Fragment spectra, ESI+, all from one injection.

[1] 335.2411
89.059 / 11 (C4H9O2+)
95.085 / 3
109.100 / 4
127.111 / 3
133.085 / 17
171.137 / 100 (C10H19O2+)
185.152 / 36 (C11H21O2+)
199.168 / 6 (C12H23O2+)
261.182 / 4
273.184 / 3
291.193 / 4
317.209 / 5
Interpretation: C17H35O6+; most likely C17H34O6 as [M+H]+. No structure assigned. Confidence 0.84. Retention 515 s.
Chance of each structure for C17H34O6 [M+H]+: 2-[2-[2-(2-methoxyethoxy)ethoxy]ethoxy]ethyl octanoate, CCCCCCCC(=O)OCCOCCOCCOCCOC (15%); 2-[2-[2-(2-hydroxyethoxy)ethoxy]ethoxy]ethyl nonanoate, CCCCCCCCC(=O)OCCOCCOCCOCCO (5%); none of these (80%)

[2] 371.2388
87.043 / 1
89.059 / 20 (C4H9O2+)
107.069 / 1 (C4H11O3+)
130.085 / 1
133.085 / 17
134.088 / 1
143.106 / 1 (C8H15O2+)
177.111 / 3 (C8H17O4+)
189.040 / 1
227.124 / 4 (C10H20NaO4+)
256.263 / 1
371.238 / 100 (C18H36NaO6+ precursor)
Interpretation: Ion formula probably C18H36NaO6+. Confidence 0.51. Retention 536 s.
Chance of each structure for C18H36O6 [M+Na]+: Lauryl glucoside, CCCCCCCCCCCCOC1OC(CO)C(O)C(O)C1O (17%); none of these (83%)

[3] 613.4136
89.059 / 9 (C4H9O2+)
133.084 / 5
199.168 / 100 (C12H23O2+)
227.199 / 28 (C14H27O2+)
Interpretation: [M+H]+ of C30H60O12; best candidate, uncertain: CCCCCCCCCC(=O)OCCOCCOCCOCCOCCOCCOCCOCCOCCOCCO. Class: Fatty Acyls. Confidence 0.66. Retention 545 s.
Chance of each structure for C30H60O12 [M+H]+: CCCCCCCCCC(=O)OCCOCCOCCOCCOCCOCCOCCOCCOCCOCCO (66%); none of these (34%)

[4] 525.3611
89.059 / 10 (C4H9O2+)
101.059 / 8 (C5H9O2+)
133.085 / 7
173.070 / 5
199.168 / 92 (C12H23O2+)
227.199 / 100 (C14H27O2+)
298.347 / 3
Interpretation: C26H53O10+; most likely C26H52O10 as [M+H]+. No structure assigned. Confidence 0.71. Retention 546 s.
Chance of each structure for C26H52O10 [M+H]+: CCCCCCCCCC(=O)OCCOCCOCCOCCOCCOCCOCCOCCO (48%); none of these (52%)

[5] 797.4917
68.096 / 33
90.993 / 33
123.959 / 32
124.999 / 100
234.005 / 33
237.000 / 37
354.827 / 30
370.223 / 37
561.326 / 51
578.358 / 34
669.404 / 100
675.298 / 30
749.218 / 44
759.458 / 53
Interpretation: Ion formula probably C36H79O14P2+. Another ion of the same compound would help confirm this. Retention 561 s.

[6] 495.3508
89.059 / 14 (C4H9O2+)
133.085 / 15
227.199 / 100 (C14H27O2+)
Interpretation: Ion formula probably C25H51O9+. Confidence 0.81. Retention 569 s.

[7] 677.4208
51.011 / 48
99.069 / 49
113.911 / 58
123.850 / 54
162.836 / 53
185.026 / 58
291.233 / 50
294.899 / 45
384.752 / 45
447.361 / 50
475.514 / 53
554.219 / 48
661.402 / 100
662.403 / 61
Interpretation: The ion is C31H66O13P+. A better scan would help confirm this. Retention 575 s.

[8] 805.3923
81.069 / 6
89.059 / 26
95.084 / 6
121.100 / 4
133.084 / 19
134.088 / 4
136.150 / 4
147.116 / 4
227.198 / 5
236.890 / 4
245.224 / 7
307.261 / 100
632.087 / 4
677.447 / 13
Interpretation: Low-mass fragments fit 95.084 C7H11+, 89.059 C4H9O2+, 81.069 C6H9+. Often a marker: 89.059 (polyethylene glycol unit); isomers are possible. Retention 611 s.

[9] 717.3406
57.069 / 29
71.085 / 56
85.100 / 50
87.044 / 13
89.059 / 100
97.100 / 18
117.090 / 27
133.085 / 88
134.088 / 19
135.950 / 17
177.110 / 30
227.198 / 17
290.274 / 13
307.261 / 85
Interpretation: Low-mass fragments fit 117.090 C6H13O2+, 97.100 C7H13+, 89.059 C4H9O2+, 87.044 C4H7O2+, 85.100 C6H13+, 71.085 C5H11+, 57.069 C4H9+. Often a marker: 89.059 (polyethylene glycol unit); isomers are possible. Retention 612 s.

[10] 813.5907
87.044 / 4 (C4H7O2+)
89.059 / 20 (C4H9O2+)
97.101 / 3
111.116 / 4
133.085 / 23
134.089 / 4
227.199 / 7 (C14H27O2+)
311.292 / 98 (C20H39O2+)
337.307 / 94 (C22H41O2+)
338.311 / 100
Interpretation: Ion formula probably C42H85O14+. Confidence 0.58. Retention 669 s.

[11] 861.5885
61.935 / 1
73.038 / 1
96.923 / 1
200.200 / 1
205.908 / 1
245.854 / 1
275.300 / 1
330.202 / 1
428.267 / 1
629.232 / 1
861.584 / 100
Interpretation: The ion is C44H86NaO14+. Another ion of the same compound would help confirm this. Retention 682 s.

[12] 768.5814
199.168 / 95 (C12H23O2+)
227.199 / 100 (C14H27O2+)
Interpretation: Likely CCCCCCCCCCCC(=O)OCCOCCOCCOCCOCCOCCOCCOCCOCCOC(=O)CCCCCCCCC or a close isomer (C40H78O12, [M+NH4]+). Confidence 0.79. Retention 685 s.
Chance of each structure for C40H78O12 [M+NH4]+: CCCCCCCCCCCC(=O)OCCOCCOCCOCCOCCOCCOCCOCCOCCOC(=O)CCCCCCCCC (79%); none of these (21%)

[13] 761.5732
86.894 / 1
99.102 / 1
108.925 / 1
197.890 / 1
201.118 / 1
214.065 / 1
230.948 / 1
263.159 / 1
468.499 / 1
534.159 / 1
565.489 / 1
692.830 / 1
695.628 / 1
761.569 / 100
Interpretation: Ion formula probably C45H78NO8+. What was isolated is the M+1 isotope of that ion. Retention 685 s.

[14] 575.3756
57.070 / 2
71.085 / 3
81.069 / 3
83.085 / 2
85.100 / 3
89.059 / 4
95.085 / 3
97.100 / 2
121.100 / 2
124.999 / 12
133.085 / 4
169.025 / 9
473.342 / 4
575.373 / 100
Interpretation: Low-mass fragments fit 121.100 C9H13+, 97.100 C7H13+, 95.085 C7H11+, 89.059 C4H9O2+, 85.100 C6H13+, 83.085 C6H11+, 81.069 C6H9+, 71.085 C5H11+, 57.070 C4H9+. Often a marker: 89.059 (polyethylene glycol unit); isomers are possible. Retention 837 s.

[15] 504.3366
87.043 / 4
89.059 / 75 (C4H9O2+)
107.070 / 8 (C4H11O3+)
121.835 / 4
131.844 / 4
133.085 / 100
134.089 / 7
177.110 / 22 (C8H17O4+)
179.104 / 4
207.235 / 4
317.690 / 4
327.199 / 4 (C14H31O8+)
455.806 / 4
459.275 / 6 (C20H43O11+)
Interpretation: [M+NH4]+ of C22H46O11; best candidate, uncertain: CCOCCOCCOCCOCCOCCOCCOCCOCCOCCOCCO. Confidence 0.61. Retention 895 s.
Chance of each structure for C22H46O11 [M+NH4]+: CCOCCOCCOCCOCCOCCOCCOCCOCCOCCOCCO (61%); OCCOCCOCCOCCOCCCCOCCOCCOCCOCCOCCO (3%); none of these (36%)

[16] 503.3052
64.916 / 6
67.083 / 5
89.059 / 100 (C4H9O2+)
91.881 / 6
133.085 / 80
155.869 / 7
177.111 / 15 (C8H17O4+)
207.065 / 6
326.132 / 6
332.821 / 6
386.417 / 6
387.921 / 6
428.325 / 8
Interpretation: [M+H]+ of C22H46O12; best candidate, uncertain: undecaethylene glycol, OCCOCCOCCOCCOCCOCCOCCOCCOCCOCCOCCO. A better scan would help confirm this. Confidence 0.64. Retention 908 s.
Chance of each structure for C22H46O12 [M+H]+: undecaethylene glycol, OCCOCCOCCOCCOCCOCCOCCOCCOCCOCCOCCO (64%); none of these (36%)

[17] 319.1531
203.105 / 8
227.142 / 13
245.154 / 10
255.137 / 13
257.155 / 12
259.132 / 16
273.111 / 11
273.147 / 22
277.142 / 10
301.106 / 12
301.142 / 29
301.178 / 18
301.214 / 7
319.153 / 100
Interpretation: The ion is C18H23O5+. Retention 944 s.

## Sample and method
Source given for the study: environmental samples
MS platform: LTQ Orbitrap Elite
Material: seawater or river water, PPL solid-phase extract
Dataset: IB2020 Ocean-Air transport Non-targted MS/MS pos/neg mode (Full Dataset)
